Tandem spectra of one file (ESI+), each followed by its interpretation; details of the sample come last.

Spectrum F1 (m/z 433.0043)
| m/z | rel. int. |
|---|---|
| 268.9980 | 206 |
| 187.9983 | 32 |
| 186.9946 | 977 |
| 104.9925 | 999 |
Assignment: Likely salt cluster ion: C10H15O10Na6+. (p = 0.87). Retention time: 12.7 min.

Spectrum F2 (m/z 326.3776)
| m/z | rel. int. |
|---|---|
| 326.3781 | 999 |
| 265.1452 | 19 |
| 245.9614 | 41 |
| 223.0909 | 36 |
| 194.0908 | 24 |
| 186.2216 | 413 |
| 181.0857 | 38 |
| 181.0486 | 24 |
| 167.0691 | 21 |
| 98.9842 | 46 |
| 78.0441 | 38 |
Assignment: [M]+ of C22H48N; a weak lead is Didecyl-dimethylammonium, CCCCCCCCCC[N+](C)(C)CCCCCCCCCC or something close to it. Likely class: Organonitrogen compounds. (p = 0.64). Retention time: 12.2 min.
Structure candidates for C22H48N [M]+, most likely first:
Didecyl-dimethylammonium, CCCCCCCCCC[N+](C)(C)CCCCCCCCCC (64%)
other (36%)

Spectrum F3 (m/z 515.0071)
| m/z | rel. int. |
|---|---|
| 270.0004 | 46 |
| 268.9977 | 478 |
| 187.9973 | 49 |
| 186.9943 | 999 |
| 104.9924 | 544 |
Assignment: Likely salt cluster ion: C12H18O12Na7+. (p = 0.65). Retention time: 12.7 min.

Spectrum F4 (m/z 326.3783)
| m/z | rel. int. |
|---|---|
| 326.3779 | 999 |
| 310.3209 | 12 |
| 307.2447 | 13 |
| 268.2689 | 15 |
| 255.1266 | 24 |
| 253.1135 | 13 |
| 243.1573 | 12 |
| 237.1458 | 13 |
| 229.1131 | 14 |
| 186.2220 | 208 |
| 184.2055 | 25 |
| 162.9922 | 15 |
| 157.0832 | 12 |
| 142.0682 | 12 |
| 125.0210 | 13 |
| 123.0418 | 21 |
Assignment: [M]+ of C22H48N; a weak lead is Didecyl-dimethylammonium, CCCCCCCCCC[N+](C)(C)CCCCCCCCCC or something close to it. (p = 0.57). Retention time: 12.5 min.
Structure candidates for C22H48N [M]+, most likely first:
Didecyl-dimethylammonium, CCCCCCCCCC[N+](C)(C)CCCCCCCCCC (33%)
other (67%)

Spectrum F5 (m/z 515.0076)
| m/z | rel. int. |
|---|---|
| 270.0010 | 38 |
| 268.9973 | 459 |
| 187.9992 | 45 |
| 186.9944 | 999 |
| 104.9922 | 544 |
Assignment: Likely salt cluster ion: C12H18O12Na7+. (p = 0.65). Retention time: 12.7 min.

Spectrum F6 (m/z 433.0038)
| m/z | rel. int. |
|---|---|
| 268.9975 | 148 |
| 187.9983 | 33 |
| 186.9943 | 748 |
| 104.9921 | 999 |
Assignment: Likely salt cluster ion: C10H15O10Na6+. (p = 0.68). Retention time: 12.7 min.

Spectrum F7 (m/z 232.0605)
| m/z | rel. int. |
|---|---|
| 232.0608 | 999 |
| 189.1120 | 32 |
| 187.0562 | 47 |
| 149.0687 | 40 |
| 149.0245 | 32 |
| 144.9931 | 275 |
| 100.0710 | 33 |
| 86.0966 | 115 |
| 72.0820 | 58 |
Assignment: Likely 3[N-Morpholino]propane sulfonic acid, O=S(=O)(O)CCCN1CCOCC1 (C7H15NO4S, [M+Na]+). A better scan would help confirm this. (p = 0.87). Retention time: 12.6 min.
Structure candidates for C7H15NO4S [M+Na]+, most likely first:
3[N-Morpholino]propane sulfonic acid, O=S(=O)(O)CCCN1CCOCC1 (87%)
other (13%)

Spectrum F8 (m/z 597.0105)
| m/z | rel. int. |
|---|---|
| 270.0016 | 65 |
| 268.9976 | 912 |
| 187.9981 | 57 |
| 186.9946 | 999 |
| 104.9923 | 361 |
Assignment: Likely salt cluster ion: C14H21O14Na8+. (p = 0.85). Retention time: 12.7 min.

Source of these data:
Source: Pseudomonas aeruginosa
MS platform: impact
Preparation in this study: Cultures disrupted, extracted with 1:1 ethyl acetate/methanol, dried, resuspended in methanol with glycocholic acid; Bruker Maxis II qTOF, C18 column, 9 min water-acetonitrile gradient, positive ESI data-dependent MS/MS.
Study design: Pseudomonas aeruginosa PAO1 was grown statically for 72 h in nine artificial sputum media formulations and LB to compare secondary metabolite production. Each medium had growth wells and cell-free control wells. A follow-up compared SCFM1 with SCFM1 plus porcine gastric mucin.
Medium: LB
Setting: static 24-well plate, 37 C
Strain: PAO1
Time: 72 h
Title: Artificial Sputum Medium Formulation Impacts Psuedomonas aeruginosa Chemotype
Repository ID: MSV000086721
